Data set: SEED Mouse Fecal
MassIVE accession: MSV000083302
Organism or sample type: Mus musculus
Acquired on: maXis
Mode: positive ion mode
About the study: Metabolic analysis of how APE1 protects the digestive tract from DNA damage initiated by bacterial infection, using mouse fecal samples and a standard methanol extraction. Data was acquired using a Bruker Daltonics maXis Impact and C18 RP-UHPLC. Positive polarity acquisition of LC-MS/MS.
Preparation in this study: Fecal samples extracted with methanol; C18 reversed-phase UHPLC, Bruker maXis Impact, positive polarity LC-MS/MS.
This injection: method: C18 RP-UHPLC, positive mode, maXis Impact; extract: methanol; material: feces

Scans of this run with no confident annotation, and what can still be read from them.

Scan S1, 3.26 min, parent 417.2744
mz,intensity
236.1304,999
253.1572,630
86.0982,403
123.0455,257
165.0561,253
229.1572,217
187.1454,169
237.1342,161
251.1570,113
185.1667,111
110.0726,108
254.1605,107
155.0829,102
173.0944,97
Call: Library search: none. Candidate ion formulas, none certain: C24H37N2O4+ (92% of fragment height). Low-mass fragments fit 86.0982 C5H12N+. Commonly read as 86.0982 (leucine or isoleucine immonium), though other structures fit.

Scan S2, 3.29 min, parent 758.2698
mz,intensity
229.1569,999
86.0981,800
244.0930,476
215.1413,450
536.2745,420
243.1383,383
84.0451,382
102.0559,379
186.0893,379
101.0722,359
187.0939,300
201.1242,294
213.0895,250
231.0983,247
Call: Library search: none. No confident formula. Low-mass fragments fit 102.0559 C4H8NO2+, 101.0722 C4H9N2O+, 86.0981 C5H12N+. Commonly read as 86.0981 (leucine or isoleucine immonium), though other structures fit.

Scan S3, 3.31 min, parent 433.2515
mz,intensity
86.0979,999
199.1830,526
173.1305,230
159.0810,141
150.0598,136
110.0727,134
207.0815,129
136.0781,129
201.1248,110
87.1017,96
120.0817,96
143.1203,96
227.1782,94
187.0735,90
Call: Likely formula C19H36N4O5S ([M+H]+, ion C19H37N4O5S+).
Assigned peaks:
m/z 86.0979 C5H12N+
m/z 110.0727 C5H8N3+
m/z 120.0817 C8H10N+
m/z 143.1203 C7H15N2O+
m/z 150.0598 C5H12NO2S+
m/z 159.0810 C11H11O+
m/z 173.1305 C8H17N2O2+
m/z 187.0735 C7H11N2O4+
m/z 199.1830 C11H23N2O+
m/z 201.1248 C9H17N2O3+
Structure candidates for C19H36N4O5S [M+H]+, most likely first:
CCC(C)C(N)C(=O)NCC(=O)NC(CC(C)C)C(=O)NC(CCSC)C(=O)O: 0.07
CCC(C)C(N)C(=O)NC(CC(C)C)C(=O)NCC(=O)NC(CCSC)C(=O)O (in silico): 0.04
CCC(C)C(N)C(=O)NC(C(=O)NCC(=O)NC(CCSC)C(=O)O)C(C)CC (in silico): 0.03
not listed: 0.86

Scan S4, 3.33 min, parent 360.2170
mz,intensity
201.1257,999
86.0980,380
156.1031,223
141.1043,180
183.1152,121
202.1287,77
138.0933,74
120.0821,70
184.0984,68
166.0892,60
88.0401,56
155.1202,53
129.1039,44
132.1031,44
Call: [M+H]+ of C16H29N3O6; a weak lead is Asp-Leu-Ile, CCC(C)C(NC(=O)C(CC(C)C)NC(=O)C(N)CC(=O)O)C(=O)O or something close to it. Likely class: Polypeptides.
Assigned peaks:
m/z 86.0980 C5H12N+
m/z 88.0401 C3H6NO2+
m/z 120.0821 C8H10N+
m/z 129.1039 C6H13N2O+
m/z 132.1031 C6H14NO2+
m/z 138.0933 C8H12NO+
m/z 141.1043 C7H13N2O+
m/z 155.1202 C8H15N2O+
m/z 156.1031 C8H14NO2+
m/z 183.1152 C9H15N2O2+
m/z 184.0984 C9H14NO3+
m/z 201.1257 C9H17N2O3+

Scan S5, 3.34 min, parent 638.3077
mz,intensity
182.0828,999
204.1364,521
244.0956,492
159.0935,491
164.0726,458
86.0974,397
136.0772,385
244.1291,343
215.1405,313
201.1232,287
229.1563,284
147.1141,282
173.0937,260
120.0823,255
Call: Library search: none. No confident formula. Low-mass fragments fit 86.0974 C5H12N+. Commonly read as 86.0974 (leucine or isoleucine immonium), though other structures fit.

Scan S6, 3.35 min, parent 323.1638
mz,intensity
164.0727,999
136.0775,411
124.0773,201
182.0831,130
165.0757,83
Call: Tentative composition C16H23N2O5+.
Assigned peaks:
m/z 124.0773 C7H10NO+
m/z 136.0775 C8H10NO+
m/z 164.0727 C9H10NO2+
m/z 182.0831 C9H12NO3+

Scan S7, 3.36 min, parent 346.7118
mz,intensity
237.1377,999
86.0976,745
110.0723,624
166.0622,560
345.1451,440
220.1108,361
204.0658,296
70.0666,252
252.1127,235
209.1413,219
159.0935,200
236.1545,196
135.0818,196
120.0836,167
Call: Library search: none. No confident formula. Low-mass fragments fit 86.0976 C5H12N+, 70.0666 C4H8N+. Commonly read as 86.0976 (leucine or isoleucine immonium), 70.0666 (proline immonium), though other structures fit.

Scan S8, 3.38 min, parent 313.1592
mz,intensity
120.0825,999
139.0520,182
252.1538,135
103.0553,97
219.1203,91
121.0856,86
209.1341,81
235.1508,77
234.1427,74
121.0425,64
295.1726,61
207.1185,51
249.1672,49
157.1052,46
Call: [M+H]+ of C18H20N2O3; probably Phe-Phe, NC(Cc1ccccc1)C(=O)NC(Cc1ccccc1)C(=O)O or a near isomer. This scan alone may not settle the call.
Assigned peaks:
m/z 103.0553 C8H7+
m/z 120.0825 C8H10N+
m/z 139.0520 C6H7N2O2+
m/z 207.1185 C16H15+
m/z 209.1341 C16H17+
m/z 219.1203 C17H15+
Structure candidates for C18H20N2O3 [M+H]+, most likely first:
Phe-Phe, NC(Cc1ccccc1)C(=O)NC(Cc1ccccc1)C(=O)O: 0.75
not listed: 0.25

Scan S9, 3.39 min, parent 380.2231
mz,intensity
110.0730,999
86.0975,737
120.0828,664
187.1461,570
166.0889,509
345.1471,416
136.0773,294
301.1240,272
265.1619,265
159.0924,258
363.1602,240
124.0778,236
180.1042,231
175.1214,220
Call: Likely formula C19H29N3O5 ([M+H]+, ion C19H30N3O5+). This scan alone may not settle the call.
Assigned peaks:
m/z 86.0975 C5H12N+
m/z 120.0828 C8H10N+
m/z 124.0778 C7H10NO+
m/z 136.0773 C8H10NO+
m/z 159.0924 C10H11N2+
m/z 166.0889 C9H12NO2+
m/z 180.1042 C10H14NO2+
m/z 187.1461 C9H19N2O2+
Structure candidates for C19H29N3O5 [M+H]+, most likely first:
Thr-Leu-Phe, CC(C)CC(NC(=O)C(N)C(C)O)C(=O)NC(Cc1ccccc1)C(=O)O: 0.19
Thr-Ile-Phe, CCC(C)C(NC(=O)C(N)C(C)O)C(=O)NC(Cc1ccccc1)C(=O)O: 0.15
Ile-Thr-Phe, CCC(C)C(N)C(=O)NC(C(=O)NC(Cc1ccccc1)C(=O)O)C(C)O: 0.04
not listed: 0.62

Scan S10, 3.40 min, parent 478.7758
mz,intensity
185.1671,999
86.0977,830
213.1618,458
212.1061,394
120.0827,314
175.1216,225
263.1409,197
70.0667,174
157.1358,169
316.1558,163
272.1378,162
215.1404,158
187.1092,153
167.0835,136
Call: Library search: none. No confident formula. Low-mass fragments fit 86.0977 C5H12N+, 70.0667 C4H8N+. Commonly read as 86.0977 (leucine or isoleucine immonium), 70.0667 (proline immonium), though other structures fit.

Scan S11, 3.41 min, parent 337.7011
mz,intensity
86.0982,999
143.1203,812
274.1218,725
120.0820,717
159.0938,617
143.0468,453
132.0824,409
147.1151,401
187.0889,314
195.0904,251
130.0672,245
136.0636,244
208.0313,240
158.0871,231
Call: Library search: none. No confident formula. Low-mass fragments fit 86.0982 C5H12N+. Commonly read as 86.0982 (leucine or isoleucine immonium), though other structures fit.

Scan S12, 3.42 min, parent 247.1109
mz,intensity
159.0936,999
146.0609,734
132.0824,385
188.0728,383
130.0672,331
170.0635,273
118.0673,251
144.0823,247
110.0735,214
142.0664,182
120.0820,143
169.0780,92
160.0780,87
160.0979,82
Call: [M+H]+ of C13H14N2O3, probably N-Acetyltryptophan, CC(=O)NC(Cc1c[nH]c2ccccc12)C(=O)O. Likely class: Carboxylic acids and derivatives.
Assigned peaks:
m/z 118.0673 C8H8N+
m/z 120.0820 C8H10N+
m/z 130.0672 C9H8N+ indolylmethyl (quinolinium)
m/z 132.0824 C9H10N+
m/z 142.0664 C10H8N+
m/z 144.0823 C10H10N+
m/z 146.0609 C9H8NO+
m/z 159.0936 C10H11N2+ tryptophan immonium
m/z 160.0780 C10H10NO+
m/z 169.0780 C11H9N2+
m/z 188.0728 C11H10NO2+
Structure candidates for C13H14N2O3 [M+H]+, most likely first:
N-Acetyltryptophan, CC(=O)NC(Cc1c[nH]c2ccccc12)C(=O)O: 0.81
not listed: 0.19

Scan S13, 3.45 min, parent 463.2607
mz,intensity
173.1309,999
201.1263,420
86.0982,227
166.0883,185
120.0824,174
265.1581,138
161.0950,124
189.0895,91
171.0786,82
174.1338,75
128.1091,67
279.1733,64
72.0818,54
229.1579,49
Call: Tentative composition C23H35N4O6+. This scan alone may not settle the call.
Assigned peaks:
m/z 72.0818 C4H10N+
m/z 86.0982 C5H12N+
m/z 120.0824 C8H10N+
m/z 128.1091 C7H14NO+
m/z 166.0883 C9H12NO2+
m/z 171.0786 C7H11N2O3+
m/z 173.1309 C8H17N2O2+
m/z 189.0895 C7H13N2O4+

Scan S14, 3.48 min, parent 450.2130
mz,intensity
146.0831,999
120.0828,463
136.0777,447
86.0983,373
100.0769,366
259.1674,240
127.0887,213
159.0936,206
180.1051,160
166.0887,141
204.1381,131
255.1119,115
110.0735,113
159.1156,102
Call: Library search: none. No confident formula. Low-mass fragments fit 86.0983 C5H12N+. Commonly read as 86.0983 (leucine or isoleucine immonium), though other structures fit.

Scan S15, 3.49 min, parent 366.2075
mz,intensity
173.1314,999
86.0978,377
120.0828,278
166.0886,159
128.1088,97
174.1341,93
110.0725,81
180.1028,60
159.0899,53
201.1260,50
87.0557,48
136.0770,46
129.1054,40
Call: [M+H]+ of C18H27N3O5; a weak lead is Ser-Leu-Phe, CC(C)CC(NC(=O)C(N)CO)C(=O)NC(Cc1ccccc1)C(=O)O or something close to it. Likely class: Polypeptides.
Assigned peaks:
m/z 86.0978 C5H12N+
m/z 87.0557 C3H7N2O+
m/z 110.0725 C5H8N3+
m/z 120.0828 C8H10N+
m/z 128.1088 C7H14NO+
m/z 136.0770 C8H10NO+
m/z 166.0886 C9H12NO2+
m/z 173.1314 C13H17+
m/z 180.1028 C10H14NO2+
Structure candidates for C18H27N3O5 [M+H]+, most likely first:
Ser-Leu-Phe, CC(C)CC(NC(=O)C(N)CO)C(=O)NC(Cc1ccccc1)C(=O)O: 0.26
Ser-Ile-Phe, CCC(C)C(NC(=O)C(N)CO)C(=O)NC(Cc1ccccc1)C(=O)O: 0.07
not listed: 0.67
